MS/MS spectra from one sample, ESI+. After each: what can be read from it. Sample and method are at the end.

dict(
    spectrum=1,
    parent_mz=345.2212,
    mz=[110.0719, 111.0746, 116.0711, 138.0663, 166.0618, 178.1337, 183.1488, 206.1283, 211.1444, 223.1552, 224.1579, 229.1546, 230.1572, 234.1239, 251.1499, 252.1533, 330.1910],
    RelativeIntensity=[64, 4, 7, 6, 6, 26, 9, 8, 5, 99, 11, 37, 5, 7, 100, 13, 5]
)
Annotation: Reads as magnesium adduct ion (MgC13H34N2O5Na+). tR 279 s.

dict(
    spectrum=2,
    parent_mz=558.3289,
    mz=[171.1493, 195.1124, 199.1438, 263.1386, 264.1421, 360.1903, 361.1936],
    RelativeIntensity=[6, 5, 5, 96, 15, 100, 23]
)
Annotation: Peaks explained: 360.1903 C19H26N3O4+, 263.1386 C14H19N2O3+, 199.1438 C10H19N2O2+, 195.1124 C10H15N2O2+, 171.1493 C9H19N2O+. [M+H]+ of C29H43N5O6; probably CC(C)C(N)C(=O)NC(C(=O)N1CCCC1C(=O)N1CCCC1C(=O)NC(Cc1ccccc1)C(=O)O)C(C)C or a near isomer. Likely class: Polypeptides. tR 280 s.
Chance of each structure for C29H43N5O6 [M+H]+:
- CC(C)C(N)C(=O)NC(C(=O)N1CCCC1C(=O)N1CCCC1C(=O)NC(Cc1ccccc1)C(=O)O)C(C)C: 0.78
- none of these: 0.22

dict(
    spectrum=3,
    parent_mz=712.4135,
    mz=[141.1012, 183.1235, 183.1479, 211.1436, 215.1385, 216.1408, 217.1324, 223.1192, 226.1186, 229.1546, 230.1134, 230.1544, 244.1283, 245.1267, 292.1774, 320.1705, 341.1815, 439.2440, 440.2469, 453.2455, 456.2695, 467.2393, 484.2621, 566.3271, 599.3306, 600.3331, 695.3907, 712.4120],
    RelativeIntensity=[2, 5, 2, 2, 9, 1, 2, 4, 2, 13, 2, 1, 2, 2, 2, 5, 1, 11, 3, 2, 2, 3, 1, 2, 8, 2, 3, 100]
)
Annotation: Peaks explained: 599.3306 C29H43N8O6+, 229.1546 C11H21N2O3+, 215.1385 C10H19N2O3+. Ion formula probably C35H54N9O7+. tR 280 s.

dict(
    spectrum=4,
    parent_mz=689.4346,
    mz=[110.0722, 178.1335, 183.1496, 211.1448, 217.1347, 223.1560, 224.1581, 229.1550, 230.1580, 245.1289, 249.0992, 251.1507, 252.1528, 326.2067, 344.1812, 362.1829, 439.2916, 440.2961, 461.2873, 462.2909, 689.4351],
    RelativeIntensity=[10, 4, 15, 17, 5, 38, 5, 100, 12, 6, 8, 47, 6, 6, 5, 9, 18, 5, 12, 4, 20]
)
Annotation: Fragment formulas: 461.2873 C23H37N6O4+, 251.1507 C12H19N4O2+, 229.1550 C11H21N2O3+, 223.1560 C11H19N4O+, 211.1448 C11H19N2O2+, 183.1496 C10H19N2O+. Tentatively CC(C)CC(NC(=O)C1CCCN1C(=O)C(CC(C)C)NC(=O)C1CCCN1C(=O)C(CC(C)C)NC(=O)C(N)Cc1cnc[nH]1)C(=O)O or a related isomer (C34H56N8O7, [M+H]+). tR 281 s.
Chance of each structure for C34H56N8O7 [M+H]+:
- CC(C)CC(NC(=O)C1CCCN1C(=O)C(CC(C)C)NC(=O)C1CCCN1C(=O)C(CC(C)C)NC(=O)C(N)Cc1cnc[nH]1)C(=O)O: 0.31
- CC(C)CC(N)C(=O)NC(Cc1cnc[nH]1)C(=O)NC(CC(C)C)C(=O)N1CCCC1C(=O)NC(CC(C)C)C(=O)N1CCCC1C(=O)O: 0.04
- none of these: 0.65

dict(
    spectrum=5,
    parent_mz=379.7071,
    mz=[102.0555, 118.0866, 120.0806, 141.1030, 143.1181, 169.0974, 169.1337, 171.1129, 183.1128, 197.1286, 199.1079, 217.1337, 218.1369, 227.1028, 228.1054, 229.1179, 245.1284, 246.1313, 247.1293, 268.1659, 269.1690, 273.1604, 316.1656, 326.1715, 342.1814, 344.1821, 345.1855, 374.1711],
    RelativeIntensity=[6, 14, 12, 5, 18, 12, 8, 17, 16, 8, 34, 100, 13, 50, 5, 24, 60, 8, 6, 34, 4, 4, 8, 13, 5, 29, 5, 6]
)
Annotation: Small ions: 171.1129 C8H15N2O2+, 143.1181 C7H15N2O+, 118.0866 C5H12NO2+. No confident formula. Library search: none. tR 282 s.

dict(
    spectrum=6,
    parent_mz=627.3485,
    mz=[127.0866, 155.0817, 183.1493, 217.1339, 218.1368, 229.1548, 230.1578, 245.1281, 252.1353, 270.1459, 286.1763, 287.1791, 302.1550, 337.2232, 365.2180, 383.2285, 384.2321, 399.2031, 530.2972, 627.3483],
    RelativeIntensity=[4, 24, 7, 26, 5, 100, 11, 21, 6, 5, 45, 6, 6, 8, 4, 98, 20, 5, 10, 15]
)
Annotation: Fragments: 383.2285 C18H31N4O5+, 229.1548 C11H21N2O3+. [M+H]+ of C32H46N6O7; probably Isoleucine, L-prolyl-phenylalanyl-prolylglycyl-prolyl-, CCC(C)C(NC(=O)C1CCCN1C(=O)CNC(=O)C1CCCN1C(=O)C(Cc1ccccc1)NC(=O)C1CCCN1)C(=O)O or a near isomer. Likely class: Polypeptides. tR 283 s.
Chance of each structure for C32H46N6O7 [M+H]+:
- Isoleucine, L-prolyl-phenylalanyl-prolylglycyl-prolyl-, CCC(C)C(NC(=O)C1CCCN1C(=O)CNC(=O)C1CCCN1C(=O)C(Cc1ccccc1)NC(=O)C1CCCN1)C(=O)O: 0.71
- CC(C)CC(NC(=O)C1CCCN1C(=O)CNC(=O)C1CCCN1C(=O)C(Cc1ccccc1)NC(=O)C1CCCN1)C(=O)O (in silico): 0.03
- none of these: 0.26

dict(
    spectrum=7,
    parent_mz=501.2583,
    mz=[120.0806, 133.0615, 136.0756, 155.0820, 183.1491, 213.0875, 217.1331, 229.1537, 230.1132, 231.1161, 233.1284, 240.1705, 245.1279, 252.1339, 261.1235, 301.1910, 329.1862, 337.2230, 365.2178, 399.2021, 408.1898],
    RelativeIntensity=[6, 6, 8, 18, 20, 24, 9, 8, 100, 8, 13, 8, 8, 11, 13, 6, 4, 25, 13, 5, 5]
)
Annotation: Small ions: 155.0820 C7H11N2O2+, 136.0756 C8H10NO+, 120.0806 C8H10N+. No confident formula. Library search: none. tR 287 s.

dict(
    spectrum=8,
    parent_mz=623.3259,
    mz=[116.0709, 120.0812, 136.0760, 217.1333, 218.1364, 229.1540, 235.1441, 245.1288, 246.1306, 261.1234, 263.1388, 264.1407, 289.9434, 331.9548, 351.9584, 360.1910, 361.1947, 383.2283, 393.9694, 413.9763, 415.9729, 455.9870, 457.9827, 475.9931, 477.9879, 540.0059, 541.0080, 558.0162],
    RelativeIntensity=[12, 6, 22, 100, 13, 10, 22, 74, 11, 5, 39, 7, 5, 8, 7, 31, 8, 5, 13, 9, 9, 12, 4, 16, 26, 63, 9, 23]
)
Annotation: Small ions: 136.0760 C8H10NO+, 120.0812 C8H10N+, 116.0709 C5H10NO2+. No confident formula. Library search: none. tR 290 s.

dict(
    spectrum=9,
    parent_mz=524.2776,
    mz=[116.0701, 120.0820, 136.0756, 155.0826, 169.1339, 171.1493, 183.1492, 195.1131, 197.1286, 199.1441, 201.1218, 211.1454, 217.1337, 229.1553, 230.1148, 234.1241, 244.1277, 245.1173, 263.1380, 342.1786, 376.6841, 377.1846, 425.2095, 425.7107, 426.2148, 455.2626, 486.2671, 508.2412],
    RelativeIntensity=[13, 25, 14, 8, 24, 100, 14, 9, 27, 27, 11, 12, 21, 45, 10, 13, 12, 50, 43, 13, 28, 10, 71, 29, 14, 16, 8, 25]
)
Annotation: Small ions: 171.1493 C9H19N2O+, 169.1339 C9H17N2O+, 136.0756 C8H10NO+. No confident formula. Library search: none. tR 294 s.

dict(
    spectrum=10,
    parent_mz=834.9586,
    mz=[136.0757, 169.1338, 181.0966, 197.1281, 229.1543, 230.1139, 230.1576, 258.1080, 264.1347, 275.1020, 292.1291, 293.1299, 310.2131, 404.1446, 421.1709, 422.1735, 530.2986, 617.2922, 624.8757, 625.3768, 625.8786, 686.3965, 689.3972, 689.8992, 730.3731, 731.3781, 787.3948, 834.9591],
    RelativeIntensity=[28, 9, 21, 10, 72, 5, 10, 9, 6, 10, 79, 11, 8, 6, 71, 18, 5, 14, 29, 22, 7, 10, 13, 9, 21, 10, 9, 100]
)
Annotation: Small ions: 169.1338 C9H17N2O+, 136.0757 C8H10NO+. No confident formula. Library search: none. tR 295 s.

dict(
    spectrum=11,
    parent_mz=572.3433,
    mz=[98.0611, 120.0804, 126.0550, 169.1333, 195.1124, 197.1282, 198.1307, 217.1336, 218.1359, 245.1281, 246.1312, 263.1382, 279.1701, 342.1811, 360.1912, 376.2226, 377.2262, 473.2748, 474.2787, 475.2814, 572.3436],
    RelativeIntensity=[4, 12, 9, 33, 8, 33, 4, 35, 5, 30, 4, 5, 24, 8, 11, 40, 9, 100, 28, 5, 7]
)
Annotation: Fragment formulas: 473.2748 C25H37N4O5+, 376.2226 C20H30N3O4+, 217.1336 C13H17N2O+, 169.1333 C9H17N2O+. Tentatively CC(C)CC(NC(=O)C(Cc1ccccc1)NC(=O)C1CCCN1C(=O)C1CCCN1C(=O)C(N)C(C)C)C(=O)O or a related isomer (C30H45N5O6, [M+H]+). Likely class: Polypeptides. tR 297 s.
Chance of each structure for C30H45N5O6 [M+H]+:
- CC(C)CC(NC(=O)C(Cc1ccccc1)NC(=O)C1CCCN1C(=O)C1CCCN1C(=O)C(N)C(C)C)C(=O)O: 0.55
- CCC(C)C(NC(=O)C(Cc1ccccc1)NC(=O)C1CCCN1C(=O)C1CCCN1C(=O)C(N)C(C)C)C(=O)O (in silico): 0.05
- none of these: 0.40

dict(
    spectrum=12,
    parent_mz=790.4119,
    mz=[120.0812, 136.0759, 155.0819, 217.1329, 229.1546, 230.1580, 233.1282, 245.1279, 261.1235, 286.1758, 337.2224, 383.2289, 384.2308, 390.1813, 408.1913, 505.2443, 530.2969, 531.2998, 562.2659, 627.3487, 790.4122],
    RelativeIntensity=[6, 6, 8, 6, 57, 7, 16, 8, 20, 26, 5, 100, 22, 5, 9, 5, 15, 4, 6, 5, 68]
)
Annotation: Fragment formulas: 530.2969 C27H40N5O6+, 286.1758 C13H24N3O4+, 261.1235 C14H17N2O3+, 245.1279 C14H17N2O2+, 233.1282 C13H17N2O2+, 229.1546 C11H21N2O3+. [M+H]+ of C41H55N7O9; probably CCC(C)C(NC(=O)C1CCCN1C(=O)CNC(=O)C1CCCN1C(=O)C(Cc1ccccc1)NC(=O)C1CCCN1C(=O)C(N)Cc1ccc(O)cc1)C(=O)O or a near isomer. tR 297 s.
Chance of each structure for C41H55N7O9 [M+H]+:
- CCC(C)C(NC(=O)C1CCCN1C(=O)CNC(=O)C1CCCN1C(=O)C(Cc1ccccc1)NC(=O)C1CCCN1C(=O)C(N)Cc1ccc(O)cc1)C(=O)O: 0.72
- none of these: 0.28

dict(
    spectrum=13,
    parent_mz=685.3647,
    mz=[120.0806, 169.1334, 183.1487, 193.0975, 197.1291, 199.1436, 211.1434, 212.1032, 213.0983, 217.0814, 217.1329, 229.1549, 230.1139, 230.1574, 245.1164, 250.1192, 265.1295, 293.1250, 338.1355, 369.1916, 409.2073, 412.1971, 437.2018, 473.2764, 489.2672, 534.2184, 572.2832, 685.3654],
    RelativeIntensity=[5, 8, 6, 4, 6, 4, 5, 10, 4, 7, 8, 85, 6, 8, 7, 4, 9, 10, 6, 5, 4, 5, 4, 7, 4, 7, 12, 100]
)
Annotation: Small ions: 169.1334 C9H17N2O+, 120.0806 C8H10N+. No confident formula. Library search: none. tR 297 s.

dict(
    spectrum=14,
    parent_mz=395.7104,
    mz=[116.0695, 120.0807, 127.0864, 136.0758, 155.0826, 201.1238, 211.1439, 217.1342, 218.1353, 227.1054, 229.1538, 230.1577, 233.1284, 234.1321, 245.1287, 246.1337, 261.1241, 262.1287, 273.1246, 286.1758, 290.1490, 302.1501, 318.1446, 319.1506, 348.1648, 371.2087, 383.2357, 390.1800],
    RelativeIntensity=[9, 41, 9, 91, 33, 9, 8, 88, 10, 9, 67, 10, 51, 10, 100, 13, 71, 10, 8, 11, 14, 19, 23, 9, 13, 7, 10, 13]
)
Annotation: Small ions: 136.0758 C8H10NO+, 127.0864 C6H11N2O+, 120.0807 C8H10N+. No confident formula. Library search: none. tR 298 s.

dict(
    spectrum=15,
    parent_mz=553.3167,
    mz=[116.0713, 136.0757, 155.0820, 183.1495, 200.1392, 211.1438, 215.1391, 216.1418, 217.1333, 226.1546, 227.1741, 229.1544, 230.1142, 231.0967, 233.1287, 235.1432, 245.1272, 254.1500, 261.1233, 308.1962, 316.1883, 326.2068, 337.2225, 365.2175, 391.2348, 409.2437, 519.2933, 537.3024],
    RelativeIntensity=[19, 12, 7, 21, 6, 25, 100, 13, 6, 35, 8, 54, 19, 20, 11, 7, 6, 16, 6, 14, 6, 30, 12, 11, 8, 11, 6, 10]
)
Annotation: Small ions: 136.0757 C8H10NO+, 116.0713 C5H10NO2+. No confident formula. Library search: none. tR 299 s.

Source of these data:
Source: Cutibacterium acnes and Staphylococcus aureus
Instrument: maXis
Run details: method: C18 reversed phase, maXis Q-TOF, ESI positive; extract: methanol-water (4:1); medium: BHI with XAD16; strain: KPA171202 and JE2; material: culture XAD16 extract; setting: anaerobic; treatment: coculture
Project: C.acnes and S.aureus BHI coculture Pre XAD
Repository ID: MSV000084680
